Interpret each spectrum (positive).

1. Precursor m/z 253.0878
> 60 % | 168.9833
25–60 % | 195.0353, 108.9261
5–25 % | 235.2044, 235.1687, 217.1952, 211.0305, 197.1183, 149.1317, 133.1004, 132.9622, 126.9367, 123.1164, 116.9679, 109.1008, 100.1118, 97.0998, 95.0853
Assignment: Small ions: 149.1317 C11H17+, 133.1004 C10H13+, 123.1164 C9H15+, 109.1008 C8H13+, 95.0853 C7H11+. tR 657 s.

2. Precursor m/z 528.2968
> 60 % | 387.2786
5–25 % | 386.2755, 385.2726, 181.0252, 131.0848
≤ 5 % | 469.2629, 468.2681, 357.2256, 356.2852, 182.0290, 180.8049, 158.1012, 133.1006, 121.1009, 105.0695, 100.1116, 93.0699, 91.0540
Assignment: The ion is C27H45NO7P+. What was isolated is the M+2 isotope of that ion. Estimated probability 0.93. tR 788 s.

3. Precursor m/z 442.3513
> 60 % | 442.3511 [C25H48NO5+ precursor]
5–25 % | 145.0489 [C6H9O4+], 144.1013 [C7H14NO2+], 109.1008 [C8H13+], 103.0387 [C4H7O3+], 95.0853 [C7H11+]
≤ 5 % | 263.2358 [C18H31O+], 245.2252, 221.2254 [C16H29+], 204.1217 [C9H18NO4+], 175.1481 [C13H19+], 161.1319 [C12H17+], 147.1163 [C11H15+], 137.1320 [C10H17+], 133.1005 [C10H13+], 123.1162 [C9H15+], 111.1163 [C8H15+], 97.1009 [C7H13+]
Assignment: Ion formula probably C25H48NO5+. Estimated probability 0.59. tR 759 s.

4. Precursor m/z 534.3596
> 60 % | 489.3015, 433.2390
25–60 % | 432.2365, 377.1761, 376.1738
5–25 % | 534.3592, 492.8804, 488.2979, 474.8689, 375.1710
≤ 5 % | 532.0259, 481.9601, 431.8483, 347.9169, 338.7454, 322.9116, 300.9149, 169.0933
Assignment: Ranked ion formulas (unconfirmed): C31H52NO4S+ 0.10. Precursor loses C2H7N to 489.3015. tR 513 s.

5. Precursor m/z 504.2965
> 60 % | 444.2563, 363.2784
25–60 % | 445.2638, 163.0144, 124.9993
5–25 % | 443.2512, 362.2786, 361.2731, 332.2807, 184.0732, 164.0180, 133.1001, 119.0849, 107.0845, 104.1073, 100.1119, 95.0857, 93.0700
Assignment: Ion formula probably C21H46NO12+. The call may need more than this one scan. tR 830 s.

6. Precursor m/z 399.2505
> 60 % | 199.0719 [C6H16O5P+]
25–60 % | 143.0097 [C2H8O5P+], 111.0436 [C6H7O2+], 101.0957 [C6H13O+], 98.9837 [H4O4P+]
5–25 % | 340.2562, 339.2542, 299.1594 [C12H28O6P+], 296.2940, 294.9969, 250.0920, 144.1013, 129.0540 [C6H9O3+], 124.9991 [C2H6O4P+], 111.1158 [C8H15+], 101.0593 [C5H9O2+], 97.1009 [C7H13+], 95.0851 [C7H11+]
Assignment: Likely Tri(butoxyethyl)phosphate, CCCCOCCOP(=O)(OCCOCCCC)OCCOCCCC or a close isomer (C18H39O7P, [M+H]+). Estimated probability 0.83. tR 865 s.
Chance of each structure for C18H39O7P [M+H]+: Tri(butoxyethyl)phosphate, CCCCOCCOP(=O)(OCCOCCCC)OCCOCCCC 42% | none of these 58%

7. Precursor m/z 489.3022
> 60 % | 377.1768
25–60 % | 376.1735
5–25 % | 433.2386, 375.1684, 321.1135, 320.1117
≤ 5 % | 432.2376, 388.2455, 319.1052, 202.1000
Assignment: Ion formula probably C29H44O4P+. What was isolated is the M+2 isotope of that ion. tR 593 s.

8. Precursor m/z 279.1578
> 60 % | 149.0225 [C8H5O3+]
5–25 % | 261.2201, 243.2115, 219.0542, 203.1766, 201.0446, 163.1467 [C12H19+], 149.1317 [C11H17+], 146.1346, 137.1314 [C10H17+], 137.0954 [C9H13O+], 131.0841 [C10H11+], 123.1159 [C9H15+], 121.1009 [C9H13+], 109.1008 [C8H13+], 107.0853 [C8H11+], 95.0853 [C7H11+]
≤ 5 % | 172.8816
Assignment: Ion C16H23O4+, likely [M+H]+ of C16H22O4; structure open. Estimated probability 0.89. tR 908 s.
Chance of each structure for C16H22O4 [M+H]+: Dibutyl phthalate, CCCCOC(=O)c1ccccc1C(=O)OCCCC 30% | Diisobutyl phthalate, CC(C)COC(=O)c1ccccc1C(=O)OCC(C)C 7% | MEHP, CCCCC(CC)COC(=O)c1ccccc1C(=O)O 5% | none of these 58%

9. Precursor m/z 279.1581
> 60 % | 149.0226 [C8H5O3+]
25–60 % | 201.0461
5–25 % | 261.2213, 261.1599, 223.0513, 219.0556, 214.1221, 159.1169 [C12H15+], 153.0905 [C9H13O2+], 151.1114 [C10H15O+], 149.0952 [C10H13O+], 135.1158 [C10H15+], 123.1161 [C9H15+], 123.0798 [C8H11O+], 121.1011 [C9H13+], 109.1007 [C8H13+], 107.0849 [C8H11+], 95.0854 [C7H11+]
Assignment: Ion C16H23O4+, likely [M+H]+ of C16H22O4; structure open. Estimated probability 0.97. tR 849 s.
Chance of each structure for C16H22O4 [M+H]+: Dibutyl phthalate, CCCCOC(=O)c1ccccc1C(=O)OCCCC 30% | Diisobutyl phthalate, CC(C)COC(=O)c1ccccc1C(=O)OCC(C)C 7% | none of these 63%

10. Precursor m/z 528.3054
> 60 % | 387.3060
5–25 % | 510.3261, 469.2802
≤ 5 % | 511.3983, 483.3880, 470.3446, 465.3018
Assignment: The ion is C27H47NO7P+. This scan alone may not settle the call. tR 918 s.

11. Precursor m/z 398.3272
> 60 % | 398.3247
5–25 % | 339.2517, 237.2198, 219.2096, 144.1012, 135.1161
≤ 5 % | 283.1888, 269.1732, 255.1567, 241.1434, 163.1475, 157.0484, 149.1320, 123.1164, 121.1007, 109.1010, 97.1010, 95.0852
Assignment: Small ions: 163.1475 C12H19+, 149.1320 C11H17+, 135.1161 C10H15+, 123.1164 C9H15+, 121.1007 C9H13+, 109.1010 C8H13+, 97.1010 C7H13+, 95.0852 C7H11+. tR 768 s.

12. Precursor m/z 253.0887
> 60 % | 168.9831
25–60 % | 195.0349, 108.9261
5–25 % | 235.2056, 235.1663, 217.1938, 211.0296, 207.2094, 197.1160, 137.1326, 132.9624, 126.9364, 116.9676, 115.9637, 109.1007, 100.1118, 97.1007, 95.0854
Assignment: Small ions: 109.1007 C8H13+, 97.1007 C7H13+, 95.0854 C7H11+. tR 929 s.

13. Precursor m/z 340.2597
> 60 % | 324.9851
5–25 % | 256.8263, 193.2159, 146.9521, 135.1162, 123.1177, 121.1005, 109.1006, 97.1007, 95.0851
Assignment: Small ions: 135.1162 C10H15+, 121.1005 C9H13+, 109.1006 C8H13+, 97.1007 C7H13+, 95.0851 C7H11+. tR 651 s.

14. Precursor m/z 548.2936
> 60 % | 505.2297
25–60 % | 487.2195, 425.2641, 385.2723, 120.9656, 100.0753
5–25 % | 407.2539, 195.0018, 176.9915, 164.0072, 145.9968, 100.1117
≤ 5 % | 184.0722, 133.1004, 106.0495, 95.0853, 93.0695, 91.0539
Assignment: Small ions: 100.1117 C6H14N+, 100.0753 C5H10NO+. tR 776 s.

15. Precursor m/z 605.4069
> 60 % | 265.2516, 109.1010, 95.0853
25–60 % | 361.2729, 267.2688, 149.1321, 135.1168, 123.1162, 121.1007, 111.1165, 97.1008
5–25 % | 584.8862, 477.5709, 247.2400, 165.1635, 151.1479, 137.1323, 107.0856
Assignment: Small ions: 165.1635 C12H21+, 151.1479 C11H19+, 149.1321 C11H17+, 137.1323 C10H17+, 135.1168 C10H15+, 123.1162 C9H15+, 121.1007 C9H13+, 111.1165 C8H15+, 109.1010 C8H13+, 107.0856 C8H11+, 97.1008 C7H13+, 95.0853 C7H11+. tR 648 s.

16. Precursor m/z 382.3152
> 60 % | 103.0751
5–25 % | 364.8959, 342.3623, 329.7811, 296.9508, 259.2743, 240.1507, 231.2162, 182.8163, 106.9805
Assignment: Small ions: 103.0751 C5H11O2+. tR 845 s.

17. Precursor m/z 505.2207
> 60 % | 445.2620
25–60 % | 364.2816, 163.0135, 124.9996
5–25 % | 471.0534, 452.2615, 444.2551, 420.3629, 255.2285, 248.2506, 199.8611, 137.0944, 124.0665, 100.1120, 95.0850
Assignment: Small ions: 100.1120 C6H14N+, 95.0850 C7H11+. tR 826 s.

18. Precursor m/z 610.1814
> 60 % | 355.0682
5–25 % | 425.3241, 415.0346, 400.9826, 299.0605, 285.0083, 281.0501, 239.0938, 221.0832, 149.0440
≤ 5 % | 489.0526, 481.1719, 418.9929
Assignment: Likely siloxane background ion. Estimated probability 0.95. tR 559 s.

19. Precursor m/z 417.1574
> 60 % | 417.1577 [C19H31O6P2+ precursor]
5–25 % | 361.0952 [C15H23O6P2+ (loss of C4H8)], 305.0328 [C11H15O6P2+], 229.0016 [C5H11O6P2+], 165.0304, 147.1163 [C11H15+], 147.0200 [C5H8O3P+], 117.0097
≤ 5 % | 331.0845 [C14H21O5P2+ (loss of C5H10O)], 279.1135 [C15H20O3P+], 223.0509 [C11H12O3P+], 215.1420 [C15H19O+], 215.0824 [C10H16O3P+], 210.9911 [C5H9O5P2+], 189.1632 [C14H21+], 161.1319 [C12H17+], 159.0199 [C6H8O3P+], 145.0489
Assignment: Tentatively CC(C)(C)c1ccc(OP2OCC3(COP(O)OC3)CO2)c(C(C)(C)C)c1 or a related isomer (C19H30O6P2, [M+H]+). Estimated probability 0.51. tR 746 s.
Chance of each structure for C19H30O6P2 [M+H]+: CC(C)(C)c1ccc(OP2OCC3(COP(O)OC3)CO2)c(C(C)(C)C)c1 47% | none of these 53%

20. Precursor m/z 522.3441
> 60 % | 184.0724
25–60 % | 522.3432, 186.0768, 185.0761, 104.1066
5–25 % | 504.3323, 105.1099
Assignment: Likely the lipid LPC 18:2 (C26H50NO7P, [M+H]+). What was isolated is the M+2 isotope of that ion. Estimated probability 0.78. tR 811 s.

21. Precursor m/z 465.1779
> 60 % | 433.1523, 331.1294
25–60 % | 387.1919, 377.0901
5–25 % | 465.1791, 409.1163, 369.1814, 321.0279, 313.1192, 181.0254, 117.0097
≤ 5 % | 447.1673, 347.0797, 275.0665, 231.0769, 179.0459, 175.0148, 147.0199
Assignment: Precursor loses CH4O to 433.1523, C4H8 to 409.1163. tR 741 s.

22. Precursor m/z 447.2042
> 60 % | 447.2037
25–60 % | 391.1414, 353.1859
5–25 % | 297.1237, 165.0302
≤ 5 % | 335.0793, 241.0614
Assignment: Ranked ion formulas (unconfirmed): C21H37O6P2+ 0.21. Precursor loses C4H8 to 391.1414. tR 504 s.

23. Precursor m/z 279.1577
> 60 % | 149.0226 [C8H5O3+]
5–25 % | 261.2194, 243.2096, 147.1160 [C11H15+], 137.1318 [C10H17+], 135.1161 [C10H15+], 131.0845 [C10H11+], 123.1162 [C9H15+], 123.0802 [C8H11O+], 121.1003 [C9H13+], 119.0849 [C9H11+], 109.1008 [C8H13+], 107.0855 [C8H11+], 95.0852 [C7H11+]
≤ 5 % | 219.0565, 163.1102, 149.1327 [C11H17+], 135.0797 [C9H11O+]
Assignment: Ion C16H23O4+, likely [M+H]+ of C16H22O4; structure open. Estimated probability 0.95. tR 609 s.
Chance of each structure for C16H22O4 [M+H]+: Dibutyl phthalate, CCCCOC(=O)c1ccccc1C(=O)OCCCC 20% | Diisobutyl phthalate, CC(C)COC(=O)c1ccccc1C(=O)OCC(C)C 11% | MEHP, CCCCC(CC)COC(=O)c1ccccc1C(=O)O 6% | Octyl hydrogen phthalate, CCCCCCCCOC(=O)c1ccccc1C(=O)O 4% | none of these 59%

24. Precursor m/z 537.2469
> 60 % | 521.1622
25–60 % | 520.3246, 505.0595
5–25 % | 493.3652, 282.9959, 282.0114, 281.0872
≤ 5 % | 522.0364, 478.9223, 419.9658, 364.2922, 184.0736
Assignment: Likely siloxane background ion. This scan alone may not settle the call. Estimated probability 0.93. tR 816 s.

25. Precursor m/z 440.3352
> 60 % | 440.3355 [C25H46NO5+ precursor]
25–60 % | 145.0489 [C6H9O4+]
5–25 % | 219.2094 [C16H27+], 144.1014 [C7H14NO2+], 135.1164 [C10H15+], 123.1163 [C9H15+], 121.1006 [C9H13+], 109.1009 [C8H13+], 107.0852 [C8H11+], 103.0388 [C4H7O3+], 95.0853 [C7H11+]
≤ 5 % | 204.1223 [C9H18NO4+], 159.1165 [C12H15+], 157.0485 [C7H9O4+], 149.1319 [C11H17+], 137.1319 [C10H17+], 97.1009 [C7H13+], 93.0696 [C7H9+]
Assignment: Ion C25H46NO5+, likely [M+H]+ of C25H45NO5; structure open. Estimated probability 0.87. tR 602 s.
Chance of each structure for C25H45NO5 [M+H]+: CCCCCC=CCC=CCCCCCC(O)CC(=O)OC(CCC(=O)[O-])[N+](C)(C)C (in silico) 17% | none of these 83%

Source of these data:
Sample origin: Mus musculus
Instrument: LTQ Orbitrap Velos Pro
This injection: method: lipidomics LC-MS/MS positive mode, LTQ Orbitrap Velos Pro; material: lung; time: 2 days
Study: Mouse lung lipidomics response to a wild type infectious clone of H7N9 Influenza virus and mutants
Keywords: omics, lipidomics, H7N9
